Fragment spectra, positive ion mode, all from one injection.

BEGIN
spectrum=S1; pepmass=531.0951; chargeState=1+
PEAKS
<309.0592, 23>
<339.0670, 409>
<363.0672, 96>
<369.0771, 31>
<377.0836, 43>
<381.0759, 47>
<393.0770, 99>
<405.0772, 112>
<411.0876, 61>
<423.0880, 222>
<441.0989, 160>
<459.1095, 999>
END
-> Ranked ion formulas (unconfirmed): C17H27N2O13S2+, score 0.68. If right, neutral C17H26N2O13S2, [M+H]+. If C17H27N2O13S2+: fragments: 459.1095 C15H27N2O10S2+, 441.0989 C15H25N2O9S2+, 393.0770 C13H17N2O12+, 381.0759 C16H17N2O7S+. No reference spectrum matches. It comes off at 4.7 min.

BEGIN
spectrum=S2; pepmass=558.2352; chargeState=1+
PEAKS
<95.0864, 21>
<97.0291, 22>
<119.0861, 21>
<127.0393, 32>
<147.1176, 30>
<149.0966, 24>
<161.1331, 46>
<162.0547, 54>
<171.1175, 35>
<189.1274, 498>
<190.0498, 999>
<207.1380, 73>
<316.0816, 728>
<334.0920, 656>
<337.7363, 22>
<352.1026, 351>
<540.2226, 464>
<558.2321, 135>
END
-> Ranked ion formulas (unconfirmed): C29H36NO10+, score 0.66; C24H41NNaO10S+, score 0.29. If C29H36NO10+: main product ions: 540.2226 C29H34NO9+, 352.1026 C16H18NO8+, 334.0920 C16H16NO7+, 316.0816 C16H14NO6+, 207.1380 C13H19O2+, 190.0498 C10H8NO3+, 189.1274 C13H17O+, 162.0547 C9H8NO2+, 161.1331 C12H17+. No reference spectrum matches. It comes off at 5.0 min.

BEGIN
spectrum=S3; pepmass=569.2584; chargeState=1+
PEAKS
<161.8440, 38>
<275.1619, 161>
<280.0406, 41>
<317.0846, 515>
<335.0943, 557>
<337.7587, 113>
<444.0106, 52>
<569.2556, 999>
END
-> Tentative composition C26H42NaO12+. (p = 0.60). It comes off at 5.8 min.
Peak assignments: 275.1619 C15H24NaO3+; 317.0846 C11H18NaO9+; 335.0943 C11H20NaO10+; 569.2556 precursor

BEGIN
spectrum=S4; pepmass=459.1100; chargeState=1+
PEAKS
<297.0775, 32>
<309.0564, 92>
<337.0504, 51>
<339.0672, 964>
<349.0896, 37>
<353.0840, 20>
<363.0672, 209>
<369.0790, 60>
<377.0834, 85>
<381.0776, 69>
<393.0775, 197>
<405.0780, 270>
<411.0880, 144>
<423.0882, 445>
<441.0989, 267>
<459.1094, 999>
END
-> Neutral losses: H2O to 441.0989, 2 H2O to 423.0882, 3 H2O to 405.0780. Ranked ion formulas (unconfirmed): C14H23N2O15+, score 0.74. If C14H23N2O15+: main product ions: 441.0989 C14H21N2O14+, 423.0882 C14H19N2O13+, 411.0880 C13H19N2O13+, 405.0780 C14H17N2O12+, 393.0775 C13H17N2O12+, 381.0776 C12H17N2O12+, 377.0834 C13H17N2O11+, 369.0790 C11H17N2O12+, 363.0672 C12H15N2O11+, 339.0672 C10H15N2O11+, 337.0504 C10H13N2O11+, 309.0564 C9H13N2O10+. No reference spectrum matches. It comes off at 4.7 min.

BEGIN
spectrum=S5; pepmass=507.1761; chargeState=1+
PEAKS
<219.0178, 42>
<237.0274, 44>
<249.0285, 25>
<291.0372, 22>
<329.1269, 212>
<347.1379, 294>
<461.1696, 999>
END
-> Tentative composition C27H27N2O8+. Another ion of the same compound would help confirm this. (p = 0.57). It comes off at 5.2 min.
Peak assignments: 329.1269 C18H19NO5+•; 347.1379 C21H19N2O3+; 461.1696 C26H25N2O6+ (loss of CH2O2)

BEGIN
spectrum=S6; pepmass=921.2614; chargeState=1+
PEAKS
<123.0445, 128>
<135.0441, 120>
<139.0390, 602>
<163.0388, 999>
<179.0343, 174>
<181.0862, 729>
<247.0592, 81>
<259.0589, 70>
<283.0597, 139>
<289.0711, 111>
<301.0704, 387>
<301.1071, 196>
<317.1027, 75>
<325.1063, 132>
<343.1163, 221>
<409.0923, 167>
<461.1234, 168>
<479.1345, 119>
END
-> Tentative composition C42H49O23+. Another ion of the same compound would help confirm this. (p = 0.58). It comes off at 4.8 min.
Peak assignments: 123.0445 C7H7O2+; 135.0441 C8H7O2+; 139.0390 C7H7O3+; 163.0388 C9H7O3+; 179.0343 C9H7O4+; 181.0862 C10H13O3+; 283.0597 C16H11O5+; 289.0711 C15H13O6+; 301.0704 C16H13O6+; 301.1071 C17H17O5+; 317.1027 C17H17O6+; 325.1063 C19H17O5+; 409.0923 C22H17O8+; 461.1234 C26H21O8+; 479.1345 C26H23O9+

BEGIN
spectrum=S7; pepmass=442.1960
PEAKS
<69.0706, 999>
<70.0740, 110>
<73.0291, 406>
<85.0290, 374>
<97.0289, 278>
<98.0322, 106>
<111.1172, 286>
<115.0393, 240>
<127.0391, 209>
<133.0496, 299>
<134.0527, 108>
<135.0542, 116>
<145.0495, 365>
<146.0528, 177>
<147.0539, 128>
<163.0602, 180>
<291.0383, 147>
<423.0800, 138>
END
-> Low-mass fragments fit 127.0391 C6H7O3+, 115.0393 C5H7O3+, 111.1172 C8H15+, 97.0289 C5H5O2+, 85.0290 C4H5O2+, 73.0291 C3H5O2+, 69.0706 C5H9+. Formula: undetermined. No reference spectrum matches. It comes off at 5.1 min.

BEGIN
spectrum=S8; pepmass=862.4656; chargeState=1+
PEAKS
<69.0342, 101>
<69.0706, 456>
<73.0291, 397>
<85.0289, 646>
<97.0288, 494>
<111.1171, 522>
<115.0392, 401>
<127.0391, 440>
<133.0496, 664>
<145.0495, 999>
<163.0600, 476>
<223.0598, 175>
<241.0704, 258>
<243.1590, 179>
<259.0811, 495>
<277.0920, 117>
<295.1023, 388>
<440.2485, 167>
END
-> Tentative composition C38H72NO20+. (p = 0.54). It comes off at 5.0 min.
Peak assignments: 69.0342 C4H5O+; 69.0706 C5H9+; 73.0291 C3H5O2+; 85.0289 C4H5O2+; 97.0288 C5H5O2+; 111.1171 C8H15+; 115.0392 C5H7O3+; 127.0391 C6H7O3+; 133.0496 C5H9O4+; 145.0495 C6H9O4+; 163.0600 C6H11O5+; 223.0598 C11H11O5+; 241.0704 C11H13O6+; 243.1590 C13H23O4+; 259.0811 C11H15O7+; 277.0920 C11H17O8+; 295.1023 C11H19O9+; 440.2485 C19H38NO10+

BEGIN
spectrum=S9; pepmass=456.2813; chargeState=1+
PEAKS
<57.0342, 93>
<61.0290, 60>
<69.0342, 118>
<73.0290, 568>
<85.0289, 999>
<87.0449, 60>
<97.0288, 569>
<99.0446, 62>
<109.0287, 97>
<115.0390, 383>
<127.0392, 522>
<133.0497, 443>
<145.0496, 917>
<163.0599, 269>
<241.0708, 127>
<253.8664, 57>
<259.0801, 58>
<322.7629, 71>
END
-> [M+NH4]+ of C20H38O10; a weak lead is CCCCCCCCOC1OC(COC2OC(C)C(O)C(O)C2O)C(O)C(O)C1O or something close to it. (p = 0.52). It comes off at 5.9 min.
Peak assignments: 57.0342 C3H5O+; 61.0290 C2H5O2+; 69.0342 C4H5O+; 73.0290 C3H5O2+; 85.0289 C4H5O2+; 87.0449 C4H7O2+; 97.0288 C5H5O2+; 99.0446 C5H7O2+; 109.0287 C6H5O2+; 115.0390 C5H7O3+; 127.0392 C6H7O3+; 133.0497 C5H9O4+; 145.0496 C6H9O4+; 163.0599 C6H11O5+; 241.0708 C11H13O6+

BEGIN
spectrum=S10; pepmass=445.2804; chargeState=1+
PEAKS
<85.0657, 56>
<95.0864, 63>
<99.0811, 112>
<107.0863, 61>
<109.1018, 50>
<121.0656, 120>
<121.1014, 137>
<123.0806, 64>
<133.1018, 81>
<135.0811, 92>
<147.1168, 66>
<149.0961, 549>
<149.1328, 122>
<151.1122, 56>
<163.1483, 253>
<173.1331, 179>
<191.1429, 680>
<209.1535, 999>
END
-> Ion C23H41O8+, likely [M+H]+ of C23H40O8; structure open. (p = 0.73). It comes off at 6.0 min.
Peak assignments: 85.0657 C5H9O+; 95.0864 C7H11+; 99.0811 C6H11O+; 107.0863 C8H11+; 109.1018 C8H13+; 121.0656 C8H9O+; 121.1014 C9H13+; 123.0806 C8H11O+; 133.1018 C10H13+; 135.0811 C9H11O+; 147.1168 C11H15+; 149.0961 C10H13O+; 149.1328 C11H17+; 151.1122 C10H15O+; 163.1483 C12H19+; 173.1331 C13H17+; 191.1429 C13H19O+; 209.1535 C13H21O2+

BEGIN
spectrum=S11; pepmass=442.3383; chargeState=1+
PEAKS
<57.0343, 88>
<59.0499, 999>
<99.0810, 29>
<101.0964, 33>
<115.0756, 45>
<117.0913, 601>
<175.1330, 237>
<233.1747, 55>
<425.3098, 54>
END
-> [M+NH4]+ of C21H44O8, probably PPG (7), CC(O)COC(C)COC(C)COC(C)COC(C)COC(C)COC(C)CO. Class: Organooxygen compounds. (p = 0.86). It comes off at 6.1 min.
Possible structures for C21H44O8 [M+NH4]+ (probability): 86% PPG (7), CC(O)COC(C)COC(C)COC(C)COC(C)COC(C)COC(C)CO; 3% CC(O)COCC(C)OCC(C)OCC(C)OCC(C)OCC(C)OCC(C)O; 11% not listed
Peak assignments: 57.0343 C3H5O+; 59.0499 C3H7O+; 115.0756 C6H11O2+; 117.0913 C6H13O2+; 175.1330 C9H19O3+; 233.1747 C12H25O4+; 425.3098 C21H45O8+ (loss of NH3)

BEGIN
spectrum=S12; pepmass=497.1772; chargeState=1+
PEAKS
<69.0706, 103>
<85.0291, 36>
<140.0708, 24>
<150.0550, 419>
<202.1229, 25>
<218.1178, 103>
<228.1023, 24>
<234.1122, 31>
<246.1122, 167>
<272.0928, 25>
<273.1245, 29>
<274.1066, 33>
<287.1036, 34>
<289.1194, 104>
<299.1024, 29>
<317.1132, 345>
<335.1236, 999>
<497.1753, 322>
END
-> Ion C22H29N2O11+, likely [M+H]+ of C22H28N2O11; structure open. (p = 0.72). It comes off at 4.8 min.
Peak assignments: 69.0706 C5H9+; 150.0550 C8H8NO2+; 218.1178 C13H16NO2+; 246.1122 C14H16NO3+; 289.1194 C15H17N2O4+; 317.1132 C16H17N2O5+; 335.1236 C16H19N2O6+; 497.1753 precursor

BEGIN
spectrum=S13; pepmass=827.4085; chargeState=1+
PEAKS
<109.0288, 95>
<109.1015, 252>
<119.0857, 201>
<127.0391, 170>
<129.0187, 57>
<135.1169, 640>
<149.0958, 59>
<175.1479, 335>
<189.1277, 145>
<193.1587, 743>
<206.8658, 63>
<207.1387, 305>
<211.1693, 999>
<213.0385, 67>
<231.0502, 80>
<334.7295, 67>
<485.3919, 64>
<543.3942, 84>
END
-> Low-mass fragments fit 135.1169 C10H15+, 129.0187 C5H5O4+, 127.0391 C6H7O3+, 119.0857 C9H11+, 109.1015 C8H13+, 109.0288 C6H5O2+. Formula: undetermined. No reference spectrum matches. It comes off at 5.5 min.

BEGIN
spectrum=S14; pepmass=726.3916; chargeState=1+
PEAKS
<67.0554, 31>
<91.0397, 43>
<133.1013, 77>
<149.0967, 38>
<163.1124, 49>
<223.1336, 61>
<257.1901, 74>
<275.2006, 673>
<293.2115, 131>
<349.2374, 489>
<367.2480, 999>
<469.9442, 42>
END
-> Tentative composition C33H60NO16+. (p = 0.68). It comes off at 6.1 min.
Peak assignments: 91.0397 C3H7O3+; 133.1013 C10H13+; 163.1124 C11H15O+; 223.1336 C13H19O3+; 257.1901 C18H25O+; 275.2006 C18H27O2+; 293.2115 C18H29O3+; 349.2374 C21H33O4+; 367.2480 C21H35O5+

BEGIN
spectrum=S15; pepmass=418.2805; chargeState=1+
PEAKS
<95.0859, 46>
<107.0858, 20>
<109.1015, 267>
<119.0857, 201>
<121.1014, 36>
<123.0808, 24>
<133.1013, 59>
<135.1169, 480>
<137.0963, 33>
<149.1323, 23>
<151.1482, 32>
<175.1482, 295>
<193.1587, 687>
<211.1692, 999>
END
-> Ion C21H40NO7+, likely [M+NH4]+ of C21H36O7; structure open. (p = 0.89). It comes off at 4.8 min.
Peak assignments: 95.0859 C7H11+; 109.1015 C8H13+; 119.0857 C9H11+; 133.1013 C10H13+; 135.1169 C10H15+; 175.1482 C13H19+; 193.1587 C13H21O+; 211.1692 C13H23O2+

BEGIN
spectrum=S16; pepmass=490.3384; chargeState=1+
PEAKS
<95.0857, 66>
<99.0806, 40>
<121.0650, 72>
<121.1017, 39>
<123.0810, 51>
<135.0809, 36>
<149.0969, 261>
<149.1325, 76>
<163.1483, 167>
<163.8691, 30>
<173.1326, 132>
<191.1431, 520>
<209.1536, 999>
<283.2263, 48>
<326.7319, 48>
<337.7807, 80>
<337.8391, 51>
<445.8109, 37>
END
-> Tentative composition C25H48NO8+. (p = 0.62). It comes off at 6.0 min.
Peak assignments: 95.0857 C7H11+; 99.0806 C6H11O+; 121.0650 C8H9O+; 123.0810 C8H11O+; 149.0969 C10H13O+; 149.1325 C11H17+; 163.1483 C12H19+; 173.1326 C13H17+; 191.1431 C13H19O+; 209.1536 C13H21O2+; 283.2263 C17H31O3+

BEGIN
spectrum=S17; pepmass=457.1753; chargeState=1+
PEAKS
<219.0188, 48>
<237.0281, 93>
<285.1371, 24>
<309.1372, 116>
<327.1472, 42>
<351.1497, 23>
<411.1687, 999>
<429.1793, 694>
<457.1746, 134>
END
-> Neutral losses: CO to 429.1793, CH2O2 to 411.1687. Ranked ion formulas (unconfirmed): C19H29N4O7S+, score 0.31. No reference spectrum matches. It comes off at 4.8 min.

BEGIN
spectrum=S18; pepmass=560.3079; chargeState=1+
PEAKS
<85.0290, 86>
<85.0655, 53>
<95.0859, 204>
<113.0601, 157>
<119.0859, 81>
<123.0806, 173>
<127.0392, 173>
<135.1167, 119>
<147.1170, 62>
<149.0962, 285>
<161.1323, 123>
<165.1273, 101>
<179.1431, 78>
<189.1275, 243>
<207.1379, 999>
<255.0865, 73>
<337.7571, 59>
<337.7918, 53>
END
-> Tentative composition C27H46NO11+. (p = 0.60). It comes off at 6.0 min.
Peak assignments: 85.0290 C4H5O2+; 85.0655 C5H9O+; 95.0859 C7H11+; 113.0601 C6H9O2+; 119.0859 C9H11+; 123.0806 C8H11O+; 127.0392 C6H7O3+; 135.1167 C10H15+; 147.1170 C11H15+; 149.0962 C10H13O+; 161.1323 C12H17+; 165.1273 C11H17O+; 179.1431 C12H19O+; 189.1275 C13H17O+; 207.1379 C13H19O2+; 255.0865 C12H15O6+

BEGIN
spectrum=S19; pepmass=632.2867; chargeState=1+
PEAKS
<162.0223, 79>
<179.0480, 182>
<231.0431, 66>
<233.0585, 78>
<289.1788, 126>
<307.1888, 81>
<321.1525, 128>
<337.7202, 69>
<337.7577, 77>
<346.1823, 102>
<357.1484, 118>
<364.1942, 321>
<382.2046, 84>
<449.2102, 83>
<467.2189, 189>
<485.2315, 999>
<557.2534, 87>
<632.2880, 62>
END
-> Tentative composition C28H46N3O11S+. (p = 0.56). It comes off at 5.4 min.
Peak assignments: 162.0223 C5H8NO3S+; 231.0431 C8H11N2O4S+; 289.1788 C16H23N3O2+•; 321.1525 C18H25O3S+; 357.1484 C16H25N2O5S+; 364.1942 C20H30NO3S+; 382.2046 C20H32NO4S+; 449.2102 C23H33N2O5S+; 467.2189 C26H31N2O6+; 485.2315 C23H37N2O7S+; 557.2534 C26H41N2O9S+ (loss of C2H5NO2); 632.2880 precursor

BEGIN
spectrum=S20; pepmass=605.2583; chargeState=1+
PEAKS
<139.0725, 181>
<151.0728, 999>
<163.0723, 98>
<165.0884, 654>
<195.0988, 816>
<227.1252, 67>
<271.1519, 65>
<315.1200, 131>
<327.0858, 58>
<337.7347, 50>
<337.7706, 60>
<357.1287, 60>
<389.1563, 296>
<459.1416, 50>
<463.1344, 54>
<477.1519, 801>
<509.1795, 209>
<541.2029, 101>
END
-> Ion C29H42NaO12+, likely [M+Na]+ of C29H42O12; structure open. A better scan would help confirm this. (p = 0.75). It comes off at 5.7 min.
Peak assignments: 139.0725 C6H12NaO2+; 151.0728 C7H12NaO2+; 163.0723 C8H12NaO2+; 165.0884 C8H14NaO2+; 195.0988 C9H16NaO3+; 227.1252 C10H20NaO4+; 271.1519 C12H24NaO5+; 315.1200 C16H20NaO5+; 389.1563 C19H26NaO7+

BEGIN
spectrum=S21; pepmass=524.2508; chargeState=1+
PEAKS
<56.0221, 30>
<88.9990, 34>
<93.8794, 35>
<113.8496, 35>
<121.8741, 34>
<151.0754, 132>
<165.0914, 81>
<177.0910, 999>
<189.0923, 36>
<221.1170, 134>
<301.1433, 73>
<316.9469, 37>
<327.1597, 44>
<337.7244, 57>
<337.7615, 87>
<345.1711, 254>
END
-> Ion C26H38NO10+, likely [M+NH4]+ of C26H34O10; structure open. (p = 0.78). It comes off at 5.4 min.
Possible structures for C26H34O10 [M+NH4]+ (probability): 18% COc1ccc(C2Oc3c(OC)cc(CCCO)cc3C2COC2OCC(O)C(O)C2O)cc1OC (in silico); 82% not listed
Peak assignments: 151.0754 C9H11O2+; 165.0914 C10H13O2+; 177.0910 C11H13O2+; 221.1170 C13H17O3+; 301.1433 C18H21O4+; 327.1597 C20H23O4+; 345.1711 C20H25O5+

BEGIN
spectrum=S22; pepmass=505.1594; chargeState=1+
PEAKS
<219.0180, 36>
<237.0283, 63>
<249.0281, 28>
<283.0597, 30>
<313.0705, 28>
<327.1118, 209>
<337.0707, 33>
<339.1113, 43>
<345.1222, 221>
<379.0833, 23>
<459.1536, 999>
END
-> Neutral losses: CH2O2 to 459.1536. Formula: undetermined. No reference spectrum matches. It comes off at 4.7 min.

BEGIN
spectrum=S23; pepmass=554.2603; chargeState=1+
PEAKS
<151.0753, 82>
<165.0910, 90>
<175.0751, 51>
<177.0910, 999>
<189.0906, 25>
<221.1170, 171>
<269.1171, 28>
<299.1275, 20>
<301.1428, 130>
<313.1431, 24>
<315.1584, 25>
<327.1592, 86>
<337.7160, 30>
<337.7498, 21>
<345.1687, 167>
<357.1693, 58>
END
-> [M+NH4]+ of C27H36O11; a weak lead is COc1ccc(C2Oc3c(OC)cc(CCCO)cc3C2COC2OC(CO)C(O)C(O)C2O)cc1OC or something close to it. (p = 0.51). It comes off at 5.1 min.
Possible structures for C27H36O11 [M+NH4]+ (probability): 51% COc1ccc(C2Oc3c(OC)cc(CCCO)cc3C2COC2OC(CO)C(O)C(O)C2O)cc1OC; 49% not listed
Peak assignments: 151.0753 C9H11O2+; 165.0910 C10H13O2+; 175.0751 C11H11O2+; 177.0910 C11H13O2+; 221.1170 C13H17O3+; 301.1428 C18H21O4+; 327.1592 C20H23O4+; 345.1687 C20H25O5+; 357.1693 C21H25O5+

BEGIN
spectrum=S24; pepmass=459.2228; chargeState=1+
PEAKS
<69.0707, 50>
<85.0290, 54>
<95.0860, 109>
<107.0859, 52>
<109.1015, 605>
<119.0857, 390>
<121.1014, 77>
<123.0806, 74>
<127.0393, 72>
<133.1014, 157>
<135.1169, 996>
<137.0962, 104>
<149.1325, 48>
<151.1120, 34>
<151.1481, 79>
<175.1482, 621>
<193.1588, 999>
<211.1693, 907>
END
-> [M+H]+ of C22H34O10; a weak lead is CC1=CC(=O)CC(C)(C)C1CCC(C)OC1OC(COC(=O)CC(=O)O)C(O)C(O)C1O or something close to it. Class: Fatty Acyls. (p = 0.70). It comes off at 5.1 min.
Possible structures for C22H34O10 [M+H]+ (probability): 70% CC1=CC(=O)CC(C)(C)C1CCC(C)OC1OC(COC(=O)CC(=O)O)C(O)C(O)C1O; 30% not listed
Peak assignments: 69.0707 C5H9+; 85.0290 C4H5O2+; 95.0860 C7H11+; 107.0859 C8H11+; 109.1015 C8H13+; 119.0857 C9H11+; 121.1014 C9H13+; 123.0806 C8H11O+; 127.0393 C6H7O3+; 133.1014 C10H13+; 135.1169 C10H15+; 137.0962 C9H13O+; 149.1325 C11H17+; 151.1481 C11H19+; 175.1482 C13H19+; 193.1588 C13H21O+; 211.1693 C13H23O2+

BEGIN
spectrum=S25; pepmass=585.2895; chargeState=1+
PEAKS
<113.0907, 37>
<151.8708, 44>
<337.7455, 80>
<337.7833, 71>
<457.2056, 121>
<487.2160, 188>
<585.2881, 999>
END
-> Tentative composition C27H46NaO12+. A better scan would help confirm this. (p = 0.81). It comes off at 5.7 min.

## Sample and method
Sample origin: Begonia
MS platform: Orbitrap Fusion
Setting: botanical garden, adult live plants
Material: leaf
Study: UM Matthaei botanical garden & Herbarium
